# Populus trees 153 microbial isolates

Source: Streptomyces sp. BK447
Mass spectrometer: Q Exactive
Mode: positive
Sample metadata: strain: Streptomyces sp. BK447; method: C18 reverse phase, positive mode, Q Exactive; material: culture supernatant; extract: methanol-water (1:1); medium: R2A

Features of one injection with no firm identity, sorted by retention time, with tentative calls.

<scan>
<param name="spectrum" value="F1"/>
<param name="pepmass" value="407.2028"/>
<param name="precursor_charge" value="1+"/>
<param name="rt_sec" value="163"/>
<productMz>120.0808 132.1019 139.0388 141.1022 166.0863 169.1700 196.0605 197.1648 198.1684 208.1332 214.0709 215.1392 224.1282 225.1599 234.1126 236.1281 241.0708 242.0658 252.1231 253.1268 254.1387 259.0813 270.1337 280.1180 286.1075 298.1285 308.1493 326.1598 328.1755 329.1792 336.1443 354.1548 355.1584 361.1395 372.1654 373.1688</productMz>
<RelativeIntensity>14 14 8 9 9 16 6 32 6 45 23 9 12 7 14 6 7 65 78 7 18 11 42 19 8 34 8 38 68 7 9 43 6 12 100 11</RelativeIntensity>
<ion>"" "C6H14NO2+" "C7H7O3+" "C7H13N2O+" "C9H12NO2+" "C10H21N2+" "C9H10NO4+" "C11H21N2O+" "" "C12H18NO2+" "C9H12NO5+" "C10H19N2O3+" "C12H18NO3+" "C12H21N2O2+" "" "" "" "" "" "" "C13H20NO4+" "C11H15O7+" "C13H20NO5+" "C14H18NO5+" "" "C14H20NO6+" "C16H22NO5+ (loss of CH9NO4)" "C16H24NO6+ (loss of CH7NO3)" "C16H26NO6+ (loss of CH5NO3)" "" "C17H22NO6+ (loss of H9NO3)" "C17H24NO7+ (loss of 2 H2O + NH3)" "" "" "C17H26NO8+ (loss of H2O + NH3)" ""</ion>
</scan>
Best ion formula, uncertain: C17H31N2O9+. This ion alone may not settle the call. Confidence 0.55.

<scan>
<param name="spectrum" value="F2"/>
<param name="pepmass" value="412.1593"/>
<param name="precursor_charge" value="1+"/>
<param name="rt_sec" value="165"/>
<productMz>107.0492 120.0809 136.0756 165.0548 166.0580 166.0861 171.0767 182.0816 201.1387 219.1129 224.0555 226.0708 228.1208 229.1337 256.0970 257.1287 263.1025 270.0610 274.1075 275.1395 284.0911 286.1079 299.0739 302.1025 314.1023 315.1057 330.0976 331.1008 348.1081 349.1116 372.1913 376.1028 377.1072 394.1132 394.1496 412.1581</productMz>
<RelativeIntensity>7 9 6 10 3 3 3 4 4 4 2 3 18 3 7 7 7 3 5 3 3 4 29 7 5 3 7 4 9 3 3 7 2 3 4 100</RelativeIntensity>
<ion>"C7H7O+" "" "C8H10NO+" "C9H9O3+" "" "C9H12NO2+" "" "C9H12NO3+" "" "" "C10H10NO5+" "C10H12NO5+" "C9H19NNaO4+" "" "C15H14NO3+" "" "" "C11H12NO7+" "C15H16NO4+" "" "C16H14NO4+" "C16H16NO4+" "C11H16NaO8+" "C16H16NO5+" "" "C12H20NaO8+ (loss of C5H7NO)" "" "C12H20NaO9+ (loss of C5H7N)" "" "" "" "" "" "" "" "C17H27NNaO9+ precursor"</ion>
</scan>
Ion C17H27NNaO9+, likely [M+Na]+ of C17H27NO9; structure open. Class: Carboxylic acids and derivatives. This ion alone may not settle the call. Confidence 0.88.

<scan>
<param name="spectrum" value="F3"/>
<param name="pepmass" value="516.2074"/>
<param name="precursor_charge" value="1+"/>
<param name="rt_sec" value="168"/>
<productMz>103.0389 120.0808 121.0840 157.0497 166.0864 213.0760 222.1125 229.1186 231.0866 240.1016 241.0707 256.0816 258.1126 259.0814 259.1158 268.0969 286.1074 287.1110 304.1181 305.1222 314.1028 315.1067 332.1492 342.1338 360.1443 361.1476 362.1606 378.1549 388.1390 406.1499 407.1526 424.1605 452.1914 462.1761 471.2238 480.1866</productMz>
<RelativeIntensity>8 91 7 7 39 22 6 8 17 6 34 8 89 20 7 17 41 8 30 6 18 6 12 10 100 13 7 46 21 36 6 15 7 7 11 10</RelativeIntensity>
<ion>"C4H7O3+" "" "" "C7H9O4+" "C9H12NO2+" "C10H13O5+" "C12H16NO3+" "" "C10H15O6+" "C15H14NO2+" "C11H13O6+" "C11H14NO6+" "C15H16NO3+" "C11H15O7+" "" "C16H14NO3+" "" "" "C16H18NO5+" "" "" "" "C18H22NO5+" "" "" "" "C19H24NO6+" "C19H24NO7+" "C20H22NO7+" "C20H24NO8+" "" "C20H26NO9+ (loss of C3H8O3)" "C22H30NO9+ (loss of CH2O2 + H2O)" "C23H28NO9+ (loss of 3 H2O)" "" "C23H30NO10+ (loss of 2 H2O)"</ion>
</scan>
Ion C23H34NO12+, likely [M+H]+ of C23H33NO12; structure open. Confidence 0.90.

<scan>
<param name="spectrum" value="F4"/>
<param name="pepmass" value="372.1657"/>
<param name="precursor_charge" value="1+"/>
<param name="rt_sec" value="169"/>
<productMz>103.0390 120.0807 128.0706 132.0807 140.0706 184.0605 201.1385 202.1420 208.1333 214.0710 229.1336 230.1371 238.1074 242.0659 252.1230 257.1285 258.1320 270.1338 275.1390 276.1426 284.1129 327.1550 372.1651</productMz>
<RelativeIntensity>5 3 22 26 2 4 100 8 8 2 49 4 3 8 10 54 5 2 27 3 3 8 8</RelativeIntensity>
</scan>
Composition C17H26NO8+; not identified further. A better scan would help confirm this. Much of the strong signal is not assigned to this ion.

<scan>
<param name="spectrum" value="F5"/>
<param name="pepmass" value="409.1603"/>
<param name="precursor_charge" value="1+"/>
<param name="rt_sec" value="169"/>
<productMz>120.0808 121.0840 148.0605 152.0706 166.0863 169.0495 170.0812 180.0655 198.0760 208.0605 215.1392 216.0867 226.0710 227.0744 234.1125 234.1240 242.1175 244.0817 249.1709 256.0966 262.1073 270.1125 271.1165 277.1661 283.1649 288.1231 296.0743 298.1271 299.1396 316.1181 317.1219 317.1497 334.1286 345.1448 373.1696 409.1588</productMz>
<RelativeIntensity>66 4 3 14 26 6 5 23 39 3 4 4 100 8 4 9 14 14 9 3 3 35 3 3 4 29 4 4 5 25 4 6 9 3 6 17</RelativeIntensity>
<ion>"" "" "" "C8H10NO2+" "C9H12NO2+" "C8H9O4+" "C8H12NO3+" "C9H10NO3+" "C9H12NO4+" "" "" "" "C10H12NO5+" "" "" "" "C15H16NO2+" "C10H14NO6+" "" "" "" "C16H16NO3+" "" "" "" "C16H18NO4+" "" "" "C17H19N2O3+" "C17H18NO5+ (loss of C2H7NO3)" "" "C17H21N2O4+ (loss of C2H4O4)" "C17H20NO6+ (loss of C2H5NO2)" "" "" "C19H25N2O8+ precursor"</ion>
</scan>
Tentatively O=C(O)CCCC(=O)NC(CCC(=O)O)C(=O)NC(Cc1ccccc1)C(=O)O or a related isomer (C19H24N2O8, [M+H]+). Class: Carboxylic acids and derivatives. Confidence 0.51.

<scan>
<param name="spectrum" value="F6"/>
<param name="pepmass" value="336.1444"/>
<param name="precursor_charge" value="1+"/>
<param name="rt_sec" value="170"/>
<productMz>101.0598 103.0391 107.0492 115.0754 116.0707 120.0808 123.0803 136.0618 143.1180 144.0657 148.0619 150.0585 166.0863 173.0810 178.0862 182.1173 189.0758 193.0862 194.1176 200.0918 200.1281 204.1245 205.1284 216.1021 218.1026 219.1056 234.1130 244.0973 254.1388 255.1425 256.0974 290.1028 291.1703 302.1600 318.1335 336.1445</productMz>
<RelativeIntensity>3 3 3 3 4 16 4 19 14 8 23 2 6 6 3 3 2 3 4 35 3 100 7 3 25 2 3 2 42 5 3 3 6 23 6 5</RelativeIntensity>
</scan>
Best ion formula, uncertain: C17H22NO6+. A better scan would help confirm this.

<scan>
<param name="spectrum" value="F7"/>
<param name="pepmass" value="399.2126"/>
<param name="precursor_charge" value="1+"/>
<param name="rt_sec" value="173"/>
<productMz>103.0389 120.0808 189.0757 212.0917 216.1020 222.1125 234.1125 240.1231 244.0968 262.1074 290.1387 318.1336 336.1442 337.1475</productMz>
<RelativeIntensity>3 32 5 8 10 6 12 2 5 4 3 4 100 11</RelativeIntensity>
<ion>"" "" "C8H13O5+" "C10H14NO4+" "C13H14NO2+" "C12H16NO3+" "C13H16NO3+" "" "" "" "" "C17H20NO5+ (loss of C2H11NO2)" "C17H22NO6+ (loss of C2H9NO)" ""</ion>
</scan>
Best ion formula, uncertain: C19H31N2O7+. Confidence 0.55.

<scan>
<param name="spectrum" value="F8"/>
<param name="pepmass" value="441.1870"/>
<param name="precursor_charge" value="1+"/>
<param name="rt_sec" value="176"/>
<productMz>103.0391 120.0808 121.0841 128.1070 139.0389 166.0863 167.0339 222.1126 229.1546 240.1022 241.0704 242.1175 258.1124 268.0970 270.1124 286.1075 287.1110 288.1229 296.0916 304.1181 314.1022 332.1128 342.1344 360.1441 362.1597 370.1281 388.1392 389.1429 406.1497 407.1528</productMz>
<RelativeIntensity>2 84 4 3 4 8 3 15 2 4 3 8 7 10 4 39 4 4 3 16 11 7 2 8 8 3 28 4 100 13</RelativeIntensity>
<ion>"" "" "" "" "C7H7O3+" "C9H12NO2+" "" "C12H16NO3+" "" "" "" "C15H16NO2+" "C15H16NO3+" "" "" "" "" "" "" "C16H18NO5+" "C17H16NO5+" "C17H18NO6+" "" "C19H22NO6+ (loss of CH7NO3)" "C19H24NO6+ (loss of CH5NO3)" "" "C20H22NO7+ (loss of 2 H2O + NH3)" "" "C20H24NO8+ (loss of H2O + NH3)" ""</ion>
</scan>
Best ion formula, uncertain: C20H29N2O9+. Confidence 0.75.

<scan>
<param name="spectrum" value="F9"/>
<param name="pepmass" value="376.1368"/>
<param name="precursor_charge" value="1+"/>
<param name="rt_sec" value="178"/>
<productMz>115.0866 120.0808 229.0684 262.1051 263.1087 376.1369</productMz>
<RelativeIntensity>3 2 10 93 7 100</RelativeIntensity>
<ion>"" "" "C8H14NaO6+" "C12H17NNaO4+" "" "C17H23NNaO7+ precursor"</ion>
</scan>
Ion C17H23NNaO7+, likely [M+Na]+ of C17H23NO7; structure open. Class: Carboxylic acids and derivatives. Confidence 0.87.

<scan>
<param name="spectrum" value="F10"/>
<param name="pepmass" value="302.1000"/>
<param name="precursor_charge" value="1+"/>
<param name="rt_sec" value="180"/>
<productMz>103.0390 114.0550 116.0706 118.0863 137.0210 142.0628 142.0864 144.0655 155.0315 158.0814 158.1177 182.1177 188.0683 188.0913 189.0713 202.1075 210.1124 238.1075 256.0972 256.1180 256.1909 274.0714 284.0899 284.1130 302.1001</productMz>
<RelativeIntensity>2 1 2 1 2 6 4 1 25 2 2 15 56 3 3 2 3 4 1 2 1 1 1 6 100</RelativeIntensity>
<ion>"" "" "" "" "" "C8H9NNa+" "C7H12NO2+" "" "C5H8NaO4+" "" "" "C10H16NO2+" "C9H11NNaO2+" "C8H14NO4+" "" "" "C11H16NO3+ (loss of C3HNaO2)" "C12H16NO4+ (loss of C2HNaO)" "" "" "" "" "" "" "C14H17NNaO5+ precursor"</ion>
</scan>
Tentatively 5-[[(1S)-1-carboxy-2-phenylethyl]amino]-5-oxopentanoic acid, O=C(O)CCCC(=O)NC(Cc1ccccc1)C(=O)O or a related isomer (C14H17NO5, [M+Na]+). Class: Carboxylic acids and derivatives. Confidence 0.50.

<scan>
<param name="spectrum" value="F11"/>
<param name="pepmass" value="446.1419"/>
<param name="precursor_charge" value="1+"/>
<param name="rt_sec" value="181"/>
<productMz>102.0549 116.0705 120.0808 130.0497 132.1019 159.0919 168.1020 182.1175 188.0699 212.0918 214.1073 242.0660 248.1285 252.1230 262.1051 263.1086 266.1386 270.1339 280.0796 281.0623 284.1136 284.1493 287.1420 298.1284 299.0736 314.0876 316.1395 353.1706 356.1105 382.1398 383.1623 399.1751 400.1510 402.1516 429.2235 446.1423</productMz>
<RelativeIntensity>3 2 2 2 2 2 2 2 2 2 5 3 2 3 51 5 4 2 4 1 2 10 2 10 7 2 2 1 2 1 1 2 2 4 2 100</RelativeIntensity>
<ion>"C4H8NO2+" "" "" "" "C6H14NO2+" "" "" "" "C11H10NO2+" "" "C10H16NO4+" "C10H12NO6+" "" "C13H18NO4+" "C12H17NNaO4+" "" "C14H20NO4+" "" "C11H15NNaO6+" "" "" "C14H22NO5+" "" "C14H20NO6+" "C11H16NaO8+" "" "" "" "" "" "" "" "" "C19H25NNaO7+ (loss of CO2)" "" "C20H25NNaO9+ precursor"</ion>
</scan>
Ion C20H25NNaO9+, likely [M+Na]+ of C20H25NO9; structure open. Confidence 0.76.

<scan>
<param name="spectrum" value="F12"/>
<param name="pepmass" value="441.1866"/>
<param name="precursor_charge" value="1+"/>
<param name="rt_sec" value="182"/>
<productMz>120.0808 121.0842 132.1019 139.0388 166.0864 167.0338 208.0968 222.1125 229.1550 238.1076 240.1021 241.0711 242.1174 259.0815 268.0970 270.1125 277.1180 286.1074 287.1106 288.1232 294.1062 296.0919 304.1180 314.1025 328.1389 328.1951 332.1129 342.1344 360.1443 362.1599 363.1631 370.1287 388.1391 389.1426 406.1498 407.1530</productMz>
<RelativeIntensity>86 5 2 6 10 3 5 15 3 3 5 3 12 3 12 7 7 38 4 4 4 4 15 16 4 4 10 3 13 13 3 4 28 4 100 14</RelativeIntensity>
<ion>"" "" "" "C7H7O3+" "C9H12NO2+" "" "C11H14NO3+" "C12H16NO3+" "" "" "C15H14NO2+" "" "C15H16NO2+" "" "" "" "C14H17N2O4+" "" "" "" "" "" "C16H18NO5+" "C17H16NO5+" "C15H22NO7+" "" "C17H18NO6+" "" "C19H22NO6+ (loss of CH7NO3)" "C19H24NO6+ (loss of CH5NO3)" "" "" "C20H22NO7+ (loss of 2 H2O + NH3)" "" "C20H24NO8+ (loss of H2O + NH3)" ""</ion>
</scan>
Best ion formula, uncertain: C20H29N2O9+. Confidence 0.75.

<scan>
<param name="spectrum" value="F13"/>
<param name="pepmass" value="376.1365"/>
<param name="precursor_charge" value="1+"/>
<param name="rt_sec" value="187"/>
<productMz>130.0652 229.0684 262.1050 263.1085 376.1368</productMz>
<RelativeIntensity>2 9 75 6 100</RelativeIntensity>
<ion>"" "C8H14NaO6+" "C12H17NNaO4+" "" "C17H23NNaO7+ precursor"</ion>
</scan>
Ion C17H23NNaO7+, likely [M+Na]+ of C17H23NO7; structure open. Class: Carboxylic acids and derivatives. Confidence 0.88.

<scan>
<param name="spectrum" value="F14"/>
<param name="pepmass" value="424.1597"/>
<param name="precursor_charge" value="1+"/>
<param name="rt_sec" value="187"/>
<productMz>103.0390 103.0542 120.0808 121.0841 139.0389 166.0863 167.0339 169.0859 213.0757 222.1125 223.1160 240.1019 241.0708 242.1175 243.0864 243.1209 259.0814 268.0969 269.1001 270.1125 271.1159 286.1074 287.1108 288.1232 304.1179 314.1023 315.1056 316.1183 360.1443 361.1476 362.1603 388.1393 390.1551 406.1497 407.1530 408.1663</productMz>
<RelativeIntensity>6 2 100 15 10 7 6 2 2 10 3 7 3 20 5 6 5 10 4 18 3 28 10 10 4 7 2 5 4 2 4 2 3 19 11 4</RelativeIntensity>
<ion>"C4H7O3+" "" "" "" "C7H7O3+" "C9H12NO2+" "C8H7O4+" "" "" "C12H16NO3+" "" "C15H14NO2+" "" "C15H16NO2+" "C11H15O6+" "" "C11H15O7+" "" "" "C16H16NO3+" "" "C16H16NO4+" "" "C16H18NO4+" "" "C17H16NO5+" "" "C17H18NO5+" "C19H22NO6+ (loss of CH2O2 + H2O)" "" "C19H24NO6+ (loss of CH2O3)" "" "" "C20H24NO8+ (loss of H2O)" "" ""</ion>
</scan>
Ion C20H26NO9+, likely [M+H]+ of C20H25NO9; structure open. Class: Carboxylic acids and derivatives. Confidence 0.89.

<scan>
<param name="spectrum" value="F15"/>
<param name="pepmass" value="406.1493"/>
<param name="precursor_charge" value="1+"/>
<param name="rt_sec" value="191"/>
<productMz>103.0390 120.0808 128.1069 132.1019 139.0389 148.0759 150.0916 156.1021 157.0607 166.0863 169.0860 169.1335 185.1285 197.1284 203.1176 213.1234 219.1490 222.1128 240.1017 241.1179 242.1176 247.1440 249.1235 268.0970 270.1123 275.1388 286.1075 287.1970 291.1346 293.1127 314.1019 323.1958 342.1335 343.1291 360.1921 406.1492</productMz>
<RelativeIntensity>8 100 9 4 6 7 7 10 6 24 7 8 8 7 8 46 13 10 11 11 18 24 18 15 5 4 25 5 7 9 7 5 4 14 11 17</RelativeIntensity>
<ion>"C4H7O3+" "" "C7H14NO+" "" "C7H7O3+" "C9H10NO+" "C9H12NO+" "C8H14NO2+" "" "C9H12NO2+" "C9H13O3+" "" "" "" "" "" "" "C12H16NO3+" "C15H14NO2+" "" "C15H16NO2+" "" "" "C16H14NO3+" "C16H16NO3+" "" "C16H16NO4+" "" "" "" "C17H16NO5+ (loss of C3H8O3)" "" "C19H20NO5+ (loss of CH2O2 + H2O)" "" "" "C20H24NO8+ precursor"</ion>
</scan>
Best ion formula, uncertain: C20H24NO8+. Confidence 0.56.

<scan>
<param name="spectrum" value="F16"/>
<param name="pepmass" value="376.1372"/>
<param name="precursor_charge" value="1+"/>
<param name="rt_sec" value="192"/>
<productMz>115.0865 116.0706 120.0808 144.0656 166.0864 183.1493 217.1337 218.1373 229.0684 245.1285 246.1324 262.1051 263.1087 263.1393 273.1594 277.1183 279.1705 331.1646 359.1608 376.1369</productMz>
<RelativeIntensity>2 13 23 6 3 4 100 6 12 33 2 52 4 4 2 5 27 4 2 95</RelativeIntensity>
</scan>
Composition C17H23NNaO7+; not identified further. A better scan would help confirm this.
